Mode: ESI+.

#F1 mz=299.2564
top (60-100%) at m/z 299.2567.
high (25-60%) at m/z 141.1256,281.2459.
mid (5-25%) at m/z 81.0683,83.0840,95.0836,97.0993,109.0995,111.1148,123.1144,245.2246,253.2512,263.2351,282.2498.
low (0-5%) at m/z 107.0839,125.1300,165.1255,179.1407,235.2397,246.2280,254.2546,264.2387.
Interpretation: Neutral losses: H2O to 281.2459, 2 H2O to 263.2351, CH2O2 to 253.2512, 3 H2O to 245.2246. The ion is C18H35O3+. This scan alone may not settle the call. RT 6.7 min.

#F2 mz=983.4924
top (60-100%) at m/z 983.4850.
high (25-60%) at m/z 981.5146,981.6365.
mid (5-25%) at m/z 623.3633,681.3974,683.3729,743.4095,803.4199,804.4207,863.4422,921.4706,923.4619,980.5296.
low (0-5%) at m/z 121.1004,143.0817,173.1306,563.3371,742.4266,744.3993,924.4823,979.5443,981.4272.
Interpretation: By mass alone: 121.1004 C9H13+. No formula scored well. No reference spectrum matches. RT 6.6 min.

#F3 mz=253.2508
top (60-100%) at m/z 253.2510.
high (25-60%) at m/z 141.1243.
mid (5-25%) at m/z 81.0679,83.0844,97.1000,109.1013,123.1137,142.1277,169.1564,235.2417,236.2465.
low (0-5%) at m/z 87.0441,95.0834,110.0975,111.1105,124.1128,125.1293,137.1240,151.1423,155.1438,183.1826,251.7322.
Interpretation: The ion is C17H33O+. This scan alone may not settle the call. RT 6.7 min.

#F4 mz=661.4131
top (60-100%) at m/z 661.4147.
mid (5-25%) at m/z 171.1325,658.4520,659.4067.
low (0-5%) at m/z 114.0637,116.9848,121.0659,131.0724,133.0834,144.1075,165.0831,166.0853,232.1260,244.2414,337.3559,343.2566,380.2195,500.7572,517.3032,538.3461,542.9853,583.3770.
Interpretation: Ion formula probably C34H61O12+. This scan alone may not settle the call. RT 6.6 min.

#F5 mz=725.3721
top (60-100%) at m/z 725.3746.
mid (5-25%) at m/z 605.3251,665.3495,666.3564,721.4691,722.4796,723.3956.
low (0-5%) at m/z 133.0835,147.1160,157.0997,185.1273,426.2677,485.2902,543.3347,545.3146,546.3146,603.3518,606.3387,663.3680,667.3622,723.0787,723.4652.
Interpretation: Neutral losses: C2H4O2 to 665.3495. Ion formula probably C35H58NaO14+. This scan alone may not settle the call. RT 6.6 min.

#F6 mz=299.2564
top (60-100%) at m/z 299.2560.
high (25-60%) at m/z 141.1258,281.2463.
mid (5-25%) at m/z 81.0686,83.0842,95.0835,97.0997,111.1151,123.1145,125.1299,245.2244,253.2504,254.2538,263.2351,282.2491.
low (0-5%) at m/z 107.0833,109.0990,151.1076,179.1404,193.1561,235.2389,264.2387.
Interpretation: Neutral losses: H2O to 281.2463, 2 H2O to 263.2351, CH2O2 to 253.2504, 3 H2O to 245.2244. The ion is C18H35O3+. This scan alone may not settle the call. RT 6.7 min.

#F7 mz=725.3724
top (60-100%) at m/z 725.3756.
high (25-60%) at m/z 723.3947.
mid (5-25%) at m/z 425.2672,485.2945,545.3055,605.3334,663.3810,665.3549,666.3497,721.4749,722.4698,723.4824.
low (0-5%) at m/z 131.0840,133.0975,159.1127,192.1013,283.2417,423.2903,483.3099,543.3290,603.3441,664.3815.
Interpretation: Neutral losses: C6H12O6 to 545.3055. Ion formula probably C35H58NaO14+. This scan alone may not settle the call. RT 6.6 min.

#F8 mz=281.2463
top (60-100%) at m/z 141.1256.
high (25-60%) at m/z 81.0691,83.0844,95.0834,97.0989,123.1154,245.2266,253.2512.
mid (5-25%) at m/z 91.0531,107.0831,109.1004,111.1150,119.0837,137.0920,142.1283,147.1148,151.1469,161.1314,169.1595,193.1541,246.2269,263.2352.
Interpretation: Neutral losses: H2O to 263.2352, CO to 253.2512. The ion is C18H33O2+. This scan alone may not settle the call. Some main peaks are unassigned, so the spectrum may be mixed. RT 6.7 min.

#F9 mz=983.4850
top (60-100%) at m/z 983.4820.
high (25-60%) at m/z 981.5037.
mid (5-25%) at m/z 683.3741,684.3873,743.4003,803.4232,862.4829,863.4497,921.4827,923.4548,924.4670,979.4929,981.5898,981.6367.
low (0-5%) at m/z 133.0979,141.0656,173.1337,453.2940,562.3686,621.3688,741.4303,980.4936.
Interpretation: Neutral losses: C6H12O6 to 803.4232. Ion formula probably C47H76NaO20+. This scan alone may not settle the call. RT 6.6 min.

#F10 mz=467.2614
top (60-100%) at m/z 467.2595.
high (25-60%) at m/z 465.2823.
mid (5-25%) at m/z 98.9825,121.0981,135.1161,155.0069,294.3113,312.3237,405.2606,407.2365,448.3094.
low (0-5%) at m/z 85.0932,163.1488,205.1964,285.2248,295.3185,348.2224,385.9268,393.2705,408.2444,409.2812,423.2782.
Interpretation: Peaks explained: 405.2606 C22H38NaO5+, 163.1488 C12H19+, 135.1161 C10H15+. Ion formula probably C23H40NaO8+. RT 6.6 min.

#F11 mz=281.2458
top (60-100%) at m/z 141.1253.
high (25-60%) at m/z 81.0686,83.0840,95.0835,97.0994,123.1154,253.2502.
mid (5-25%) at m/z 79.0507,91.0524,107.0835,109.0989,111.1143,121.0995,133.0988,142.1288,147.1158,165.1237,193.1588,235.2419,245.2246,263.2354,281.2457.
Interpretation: Neutral losses: H2O to 263.2354, CO to 253.2502, 2 H2O to 245.2246. Ion formula probably C18H33O2+. This scan alone may not settle the call. Some main peaks are unassigned, so the spectrum may be mixed. RT 6.7 min.

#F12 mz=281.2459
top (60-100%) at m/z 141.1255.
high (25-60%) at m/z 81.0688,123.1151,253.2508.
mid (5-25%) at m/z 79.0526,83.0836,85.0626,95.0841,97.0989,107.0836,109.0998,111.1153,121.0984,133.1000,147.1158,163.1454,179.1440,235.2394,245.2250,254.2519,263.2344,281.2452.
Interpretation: Neutral losses: H2O to 263.2344, CO to 253.2508, 2 H2O to 245.2250, CH2O2 to 235.2394. The ion is C18H33O2+. This scan alone may not settle the call. Some main peaks are unassigned, so the spectrum may be mixed. RT 6.7 min.

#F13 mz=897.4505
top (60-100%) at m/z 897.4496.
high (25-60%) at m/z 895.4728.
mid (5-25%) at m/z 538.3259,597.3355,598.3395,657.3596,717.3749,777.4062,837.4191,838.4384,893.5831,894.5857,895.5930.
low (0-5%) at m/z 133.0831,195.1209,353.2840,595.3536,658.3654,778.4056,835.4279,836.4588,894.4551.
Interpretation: Ion formula probably C43H70NaO18+. This scan alone may not settle the call. RT 6.6 min.

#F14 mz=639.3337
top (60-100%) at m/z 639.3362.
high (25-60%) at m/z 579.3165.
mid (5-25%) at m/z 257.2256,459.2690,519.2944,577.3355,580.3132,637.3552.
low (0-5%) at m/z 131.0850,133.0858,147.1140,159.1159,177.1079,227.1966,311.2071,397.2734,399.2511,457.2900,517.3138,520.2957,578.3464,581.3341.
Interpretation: Neutral losses: C6H12O6 to 459.2690. Ion formula probably C31H52NaO12+. This scan alone may not settle the call. RT 6.6 min.

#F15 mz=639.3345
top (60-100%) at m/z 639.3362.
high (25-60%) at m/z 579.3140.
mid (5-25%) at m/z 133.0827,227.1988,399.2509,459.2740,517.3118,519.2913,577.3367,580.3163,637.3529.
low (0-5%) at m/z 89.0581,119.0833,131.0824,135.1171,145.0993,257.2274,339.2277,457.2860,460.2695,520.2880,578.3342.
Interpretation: Neutral losses: C2H4O2 to 579.3140. Ion formula probably C31H52NaO12+. This scan alone may not settle the call. RT 6.5 min.

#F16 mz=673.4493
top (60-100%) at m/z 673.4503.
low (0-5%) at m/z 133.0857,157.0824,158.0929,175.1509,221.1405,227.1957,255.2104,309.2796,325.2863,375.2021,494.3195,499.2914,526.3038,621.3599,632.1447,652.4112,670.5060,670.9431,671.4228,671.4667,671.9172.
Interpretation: Ion formula probably C36H65O11+. This scan alone may not settle the call. RT 6.6 min.

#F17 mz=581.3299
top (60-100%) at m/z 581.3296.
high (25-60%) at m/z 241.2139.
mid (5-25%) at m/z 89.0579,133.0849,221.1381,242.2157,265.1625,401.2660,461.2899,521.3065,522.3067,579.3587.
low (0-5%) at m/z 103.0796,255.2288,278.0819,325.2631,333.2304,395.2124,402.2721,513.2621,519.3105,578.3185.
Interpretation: Neutral losses: C2H4O2 to 521.3065, C6H12O6 to 401.2660. Ion formula probably C31H49O10+. This scan alone may not settle the call. RT 6.6 min.

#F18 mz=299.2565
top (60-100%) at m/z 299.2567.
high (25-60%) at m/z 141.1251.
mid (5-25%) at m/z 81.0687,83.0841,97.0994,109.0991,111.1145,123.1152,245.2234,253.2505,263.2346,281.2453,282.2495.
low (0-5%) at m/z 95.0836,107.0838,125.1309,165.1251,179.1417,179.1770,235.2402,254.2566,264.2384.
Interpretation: Neutral losses: H2O to 281.2453, 2 H2O to 263.2346, CH2O2 to 253.2505, 3 H2O to 245.2234. The ion is C18H35O3+. This scan alone may not settle the call. RT 6.7 min.

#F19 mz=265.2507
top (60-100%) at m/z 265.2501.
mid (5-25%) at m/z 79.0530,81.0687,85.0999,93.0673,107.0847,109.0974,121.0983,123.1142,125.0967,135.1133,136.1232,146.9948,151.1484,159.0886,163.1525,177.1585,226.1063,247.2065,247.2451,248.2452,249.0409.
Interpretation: By mass alone: 107.0847 C8H11+. No formula scored well. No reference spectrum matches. RT 6.5 min.

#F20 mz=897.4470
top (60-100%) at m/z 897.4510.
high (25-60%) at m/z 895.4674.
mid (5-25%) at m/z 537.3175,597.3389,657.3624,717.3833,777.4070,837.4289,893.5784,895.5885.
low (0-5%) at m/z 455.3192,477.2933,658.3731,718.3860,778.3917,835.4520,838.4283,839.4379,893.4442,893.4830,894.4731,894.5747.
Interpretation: Neutral losses: C6H12O6 to 717.3833. No formula scored well. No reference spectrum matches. RT 6.6 min.

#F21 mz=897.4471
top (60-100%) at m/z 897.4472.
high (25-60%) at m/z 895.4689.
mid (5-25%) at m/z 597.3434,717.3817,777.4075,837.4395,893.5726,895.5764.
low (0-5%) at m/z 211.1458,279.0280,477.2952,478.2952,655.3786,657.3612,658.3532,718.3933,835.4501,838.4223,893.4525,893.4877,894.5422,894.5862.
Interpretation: Neutral losses: C6H12O6 to 717.3817. Ion formula probably C43H70NaO18+. This scan alone may not settle the call. RT 6.5 min.

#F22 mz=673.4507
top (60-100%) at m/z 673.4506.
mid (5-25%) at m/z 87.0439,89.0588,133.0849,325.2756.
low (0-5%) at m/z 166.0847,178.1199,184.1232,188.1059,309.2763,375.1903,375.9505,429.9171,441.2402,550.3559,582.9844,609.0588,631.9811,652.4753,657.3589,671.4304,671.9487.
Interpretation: Ion formula probably C36H65O11+. This scan alone may not settle the call. RT 6.6 min.

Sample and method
Source: Homo sapiens
MS platform: maXis impact HD
Sample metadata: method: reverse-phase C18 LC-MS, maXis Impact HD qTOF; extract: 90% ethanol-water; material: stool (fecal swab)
Project: American Gut Phase 1 - Metabolomics
Tags: human, stool, fecal, metabolome
MassIVE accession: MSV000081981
